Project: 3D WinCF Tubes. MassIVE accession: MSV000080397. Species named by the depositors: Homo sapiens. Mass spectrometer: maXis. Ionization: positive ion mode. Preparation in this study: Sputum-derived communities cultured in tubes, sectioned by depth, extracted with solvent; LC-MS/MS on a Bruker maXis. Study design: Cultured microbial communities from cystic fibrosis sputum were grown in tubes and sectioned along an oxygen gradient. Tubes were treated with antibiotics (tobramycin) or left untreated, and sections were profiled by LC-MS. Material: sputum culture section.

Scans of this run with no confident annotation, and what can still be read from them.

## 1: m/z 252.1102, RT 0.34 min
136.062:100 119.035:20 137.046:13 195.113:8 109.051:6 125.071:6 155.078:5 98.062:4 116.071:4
C10H14N5O3+; most likely C10H13N5O3 as [M+H]+. No structure assigned. This scan alone may not settle the call. Confidence 0.82.
Peak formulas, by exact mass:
  m/z 109.051 C4H5N4+ loss of C6H9NO3
  m/z 116.071 C5H10NO2+ loss of C5H4N4O
  m/z 119.035 C5H3N4+ loss of C5H11NO3
  m/z 125.071 C6H9N2O+ loss of C4H5N3O2
  m/z 136.062 C5H6N5+ loss of C5H8O3
  m/z 137.046 C5H5N4O+ loss of C5H9NO2
Candidates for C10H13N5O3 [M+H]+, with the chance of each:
  cordycepin, Nc1ncnc2c1ncn2C1OC(CO)CC1O 0.13
  5'-deoxyadenosine, CC1OC(n2cnc3c(N)ncnc32)C(O)C1O 0.04
  Oxetanocin A, Nc1ncnc2c1ncn2C1OC(CO)C1CO 0.03
  other 0.80

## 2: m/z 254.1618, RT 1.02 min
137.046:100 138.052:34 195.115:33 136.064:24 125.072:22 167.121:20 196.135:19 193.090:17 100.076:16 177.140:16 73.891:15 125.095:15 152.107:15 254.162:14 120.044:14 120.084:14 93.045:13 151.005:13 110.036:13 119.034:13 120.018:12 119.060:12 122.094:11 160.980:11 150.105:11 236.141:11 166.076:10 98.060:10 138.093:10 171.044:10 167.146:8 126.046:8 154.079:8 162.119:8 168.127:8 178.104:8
Tentatively Verpacamide A, NC(N)=NCCCC1NC(=O)C2CCCN2C1=O or a related isomer (C11H19N5O2, [M+H]+). Likely class: Carboxylic acids and derivatives. This scan alone may not settle the call. Confidence 0.57.
Peak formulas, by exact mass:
  m/z 93.045 C5H5N2+ loss of C6H15N3O2
  m/z 98.060 C5H8NO+ loss of C6H12N4O
  m/z 100.076 C5H10NO+ loss of C6H10N4O
  m/z 119.034 C5H3N4+ loss of C6H17NO2
  m/z 119.060 C7H7N2+ loss of C4H13N3O2
  m/z 120.044 C7H6NO+ loss of C4H14N4O
  m/z 125.072 C6H9N2O+ loss of C5H11N3O
  m/z 125.095 C8H13O+ loss of C3H7N5O
  m/z 137.046 C5H5N4O+ loss of C6H15NO
  m/z 152.107 C9H14NO+ loss of C2H6N4O
  m/z 254.162 C11H20N5O2+ (precursor)
Candidates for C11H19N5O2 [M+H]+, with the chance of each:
  Verpacamide A, NC(N)=NCCCC1NC(=O)C2CCCN2C1=O 0.57
  other 0.43

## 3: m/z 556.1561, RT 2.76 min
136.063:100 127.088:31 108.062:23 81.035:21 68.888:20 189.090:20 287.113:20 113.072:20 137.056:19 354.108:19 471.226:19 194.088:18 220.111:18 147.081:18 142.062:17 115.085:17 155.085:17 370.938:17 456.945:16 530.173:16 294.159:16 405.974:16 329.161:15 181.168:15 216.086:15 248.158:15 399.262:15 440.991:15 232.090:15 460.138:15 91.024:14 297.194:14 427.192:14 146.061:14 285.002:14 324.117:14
Best ion formula, uncertain: C20H27N7O10P+. This scan alone may not settle the call. Confidence 0.69.
Peak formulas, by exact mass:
  m/z 81.035 C5H5O+
  m/z 142.062 C3H13NO3P+
  m/z 146.061 C9H8NO+
  m/z 147.081 C10H11O+
  m/z 155.085 C12H11+
  m/z 181.168 C11H21N2+
  m/z 427.192 C17H27N6O7+ loss of C3NO3P
Candidates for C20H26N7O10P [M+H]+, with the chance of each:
  Cc1cn(C2CC(OP(=O)(O)OCC3OC(n4cnc5c(N)ncnc54)CC3O)C(CO)O2)c(=O)[nH]c1=O 0.24
  Cc1cn(C2CC(O)C(COP(=O)(O)OCC3OC(n4cnc5c(N)ncnc54)CC3O)O2)c(=O)[nH]c1=O 0.04
  Cc1cn(C2CC(O)C(COP(=O)(O)OC3CC(n4cnc5c(N)ncnc54)OC3CO)O2)c(=O)[nH]c1=O 0.04
  Cc1cn(C2CC(O)C(COP(=O)(O)OC3CC(n4cnc5cnc(N)nc54)OC3CO)O2)c(=O)[nH]c1=O 0.04
  other 0.64

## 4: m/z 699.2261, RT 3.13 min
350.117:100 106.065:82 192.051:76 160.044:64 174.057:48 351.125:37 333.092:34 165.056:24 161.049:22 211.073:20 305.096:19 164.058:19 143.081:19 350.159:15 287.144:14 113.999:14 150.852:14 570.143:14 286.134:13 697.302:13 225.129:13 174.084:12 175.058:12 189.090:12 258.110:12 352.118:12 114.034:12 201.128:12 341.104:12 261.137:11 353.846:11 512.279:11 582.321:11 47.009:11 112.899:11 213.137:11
Best ion formula, uncertain: C32H39N6O8S2+. Confidence 0.81.
Peak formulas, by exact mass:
  m/z 106.065 C7H8N+
  m/z 113.999 C4H4NOS+
  m/z 143.081 C6H11N2O2+
  m/z 160.044 C6H10NO2S+
  m/z 174.057 C7H12NO2S+
  m/z 201.128 C14H17O+
  m/z 213.137 C14H17N2+
  m/z 512.279 C31H38N5S+ loss of CHNO8S

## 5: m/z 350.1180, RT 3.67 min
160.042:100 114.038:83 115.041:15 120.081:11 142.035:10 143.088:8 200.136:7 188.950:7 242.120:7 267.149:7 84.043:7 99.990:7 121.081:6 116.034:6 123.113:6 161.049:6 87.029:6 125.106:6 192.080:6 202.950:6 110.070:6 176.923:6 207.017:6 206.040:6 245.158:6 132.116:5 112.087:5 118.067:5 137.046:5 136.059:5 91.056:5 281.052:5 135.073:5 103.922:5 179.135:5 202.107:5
Tentatively Ampicillin, CC1(C)SC2C(NC(=O)C(N)c3ccccc3)C(=O)N2C1C(=O)O or a related isomer (C16H19N3O4S, [M+H]+). Likely class: Lactams. Confidence 0.57.
Peak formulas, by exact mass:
  m/z 84.043 C4H6NO+
  m/z 110.070 C5H8N3+
  m/z 112.087 C5H10N3+
  m/z 114.038 C5H8NS+
  m/z 116.034 C4H6NO3+
  m/z 120.081 C8H10N+
  m/z 125.106 C7H13N2+
  m/z 136.059 C4H10NO4+
  m/z 143.088 C8H15S+
  m/z 160.042 C6H10NO2S+ loss of C10H10N2O2
  m/z 202.107 C9H16NO4+ loss of C7H4N2S
Candidates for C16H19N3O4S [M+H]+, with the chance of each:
  Ampicillin, CC1(C)SC2C(NC(=O)C(N)c3ccccc3)C(=O)N2C1C(=O)O 0.57
  other 0.43

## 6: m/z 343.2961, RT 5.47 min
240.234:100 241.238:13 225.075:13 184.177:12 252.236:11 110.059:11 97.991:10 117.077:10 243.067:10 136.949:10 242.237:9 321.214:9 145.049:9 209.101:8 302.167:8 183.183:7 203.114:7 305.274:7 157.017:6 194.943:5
Ion formula C19H39N2O3+; adduct and structure open.

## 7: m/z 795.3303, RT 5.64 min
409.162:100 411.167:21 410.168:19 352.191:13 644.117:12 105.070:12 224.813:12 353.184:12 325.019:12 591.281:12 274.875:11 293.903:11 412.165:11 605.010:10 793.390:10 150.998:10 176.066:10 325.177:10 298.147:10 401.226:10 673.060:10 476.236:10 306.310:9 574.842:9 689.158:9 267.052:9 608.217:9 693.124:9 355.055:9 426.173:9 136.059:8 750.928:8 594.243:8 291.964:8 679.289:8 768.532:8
Best ion formula, uncertain: C44H52NaO12+. This ion alone may not settle the call. Confidence 0.60.
Peak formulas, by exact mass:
  m/z 105.070 C8H9+
  m/z 325.019 C13H9O10+
  m/z 353.184 C24H26NaO+
  m/z 591.281 C31H43O11+

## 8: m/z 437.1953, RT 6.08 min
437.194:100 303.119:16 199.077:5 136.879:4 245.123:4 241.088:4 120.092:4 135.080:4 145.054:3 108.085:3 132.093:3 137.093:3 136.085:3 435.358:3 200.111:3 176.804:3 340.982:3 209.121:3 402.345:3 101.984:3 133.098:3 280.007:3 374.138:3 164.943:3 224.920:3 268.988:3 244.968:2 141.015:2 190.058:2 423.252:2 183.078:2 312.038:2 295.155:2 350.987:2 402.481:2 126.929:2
Best ion formula, uncertain: C24H30NaO6+. This scan alone may not settle the call.

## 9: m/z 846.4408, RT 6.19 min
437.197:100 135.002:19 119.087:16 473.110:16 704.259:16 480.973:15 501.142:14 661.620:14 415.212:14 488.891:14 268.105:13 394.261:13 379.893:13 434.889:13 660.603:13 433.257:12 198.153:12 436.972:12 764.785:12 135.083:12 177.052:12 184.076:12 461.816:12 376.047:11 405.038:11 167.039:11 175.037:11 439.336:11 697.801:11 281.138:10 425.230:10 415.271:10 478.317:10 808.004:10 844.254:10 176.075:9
Best ion formula, uncertain: C48H64NO12+. This ion alone may not settle the call. Confidence 0.65.
Peak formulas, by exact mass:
  m/z 175.037 C10H7O3+
  m/z 281.138 C15H21O5+
  m/z 376.047 C13H14NO12+
  m/z 394.261 C22H36NO5+
  m/z 415.212 C24H31O6+
  m/z 425.230 C26H33O5+
  m/z 433.257 C25H37O6+
  m/z 439.336 C33H43+
  m/z 478.317 C27H44NO6+

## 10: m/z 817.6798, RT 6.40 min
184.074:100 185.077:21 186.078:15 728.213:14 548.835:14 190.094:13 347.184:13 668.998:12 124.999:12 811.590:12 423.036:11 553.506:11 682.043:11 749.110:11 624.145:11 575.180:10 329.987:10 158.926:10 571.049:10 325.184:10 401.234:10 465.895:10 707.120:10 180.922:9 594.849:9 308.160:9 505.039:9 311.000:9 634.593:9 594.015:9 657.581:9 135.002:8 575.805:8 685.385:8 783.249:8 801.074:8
Probably PC O-38:2, C46H90NO7P, as [M+NH4]+.

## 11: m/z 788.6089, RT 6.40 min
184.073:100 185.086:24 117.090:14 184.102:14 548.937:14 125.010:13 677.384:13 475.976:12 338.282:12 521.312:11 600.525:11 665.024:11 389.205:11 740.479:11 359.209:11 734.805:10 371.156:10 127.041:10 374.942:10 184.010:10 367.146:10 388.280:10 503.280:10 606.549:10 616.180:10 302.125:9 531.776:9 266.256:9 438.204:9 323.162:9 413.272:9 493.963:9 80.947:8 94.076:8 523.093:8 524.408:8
Best ion formula, uncertain: C44H87NO8P+. This scan alone may not settle the call. Confidence 0.90.
Peak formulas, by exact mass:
  m/z 117.090 C6H13O2+
  m/z 524.408 C27H59NO6P+

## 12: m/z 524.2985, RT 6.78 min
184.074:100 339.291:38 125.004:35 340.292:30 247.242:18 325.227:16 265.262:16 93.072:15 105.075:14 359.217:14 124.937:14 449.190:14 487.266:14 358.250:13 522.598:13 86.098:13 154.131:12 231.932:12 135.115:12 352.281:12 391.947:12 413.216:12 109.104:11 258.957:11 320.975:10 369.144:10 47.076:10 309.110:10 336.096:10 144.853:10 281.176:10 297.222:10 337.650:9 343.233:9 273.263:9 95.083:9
Best ion formula, uncertain: C24H47NO9P+.

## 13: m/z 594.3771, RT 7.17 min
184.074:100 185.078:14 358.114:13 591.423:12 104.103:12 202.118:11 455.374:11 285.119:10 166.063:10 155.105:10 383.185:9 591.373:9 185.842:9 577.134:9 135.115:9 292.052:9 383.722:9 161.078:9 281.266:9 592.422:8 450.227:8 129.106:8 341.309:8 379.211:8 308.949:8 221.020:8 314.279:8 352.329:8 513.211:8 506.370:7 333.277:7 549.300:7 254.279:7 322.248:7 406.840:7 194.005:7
Best ion formula, uncertain: C29H57NO9P+. Confidence 0.64.
Peak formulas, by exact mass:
  m/z 155.105 C9H15O2+
  m/z 194.005 CH9NO8P+
  m/z 221.020 C7H10O6P+
  m/z 322.248 C16H37NO3P+
  m/z 333.277 C22H37O2+
  m/z 383.185 C16H32O8P+
  m/z 450.227 C20H37NO8P+ loss of C9H20O
  m/z 455.374 C27H51O5+ loss of C2H6NO4P

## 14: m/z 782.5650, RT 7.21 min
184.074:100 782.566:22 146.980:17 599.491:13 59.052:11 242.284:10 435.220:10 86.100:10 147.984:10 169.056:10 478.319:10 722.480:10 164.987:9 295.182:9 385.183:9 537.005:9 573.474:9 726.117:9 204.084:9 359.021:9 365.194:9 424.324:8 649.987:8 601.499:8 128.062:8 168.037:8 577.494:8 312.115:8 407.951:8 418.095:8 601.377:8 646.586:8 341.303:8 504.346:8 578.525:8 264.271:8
Probably PC 36:4, C44H80NO8P, as [M+H]+. Confidence 0.74.
Peak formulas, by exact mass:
  m/z 242.284 C16H36N+
  m/z 341.303 C21H41O3+
  m/z 504.346 C26H51NO6P+
  m/z 577.494 C33H70O5P+
  m/z 782.566 C44H81NO8P+ (precursor)

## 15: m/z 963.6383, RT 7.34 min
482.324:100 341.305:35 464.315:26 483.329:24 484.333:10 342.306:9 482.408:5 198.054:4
Best ion formula, uncertain: C46H97N2O14P2+. Likely class: Glycerophospholipids. Confidence 0.80.
Peak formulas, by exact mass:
  m/z 198.054 C12H8NO2+

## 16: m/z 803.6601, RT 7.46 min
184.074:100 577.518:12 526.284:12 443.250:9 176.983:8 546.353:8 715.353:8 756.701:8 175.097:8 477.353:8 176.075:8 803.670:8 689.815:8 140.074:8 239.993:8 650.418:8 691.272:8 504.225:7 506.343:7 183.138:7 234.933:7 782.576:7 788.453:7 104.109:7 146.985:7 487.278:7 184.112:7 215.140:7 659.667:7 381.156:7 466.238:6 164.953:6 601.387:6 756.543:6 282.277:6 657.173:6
Best ion formula, uncertain: C45H92N2O7P+.
Peak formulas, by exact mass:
  m/z 183.138 C11H19O2+
  m/z 184.112 C13H14N+
  m/z 215.140 C10H19N2O3+
  m/z 282.277 C18H36NO+
  m/z 803.670 C45H92N2O7P+ (precursor)
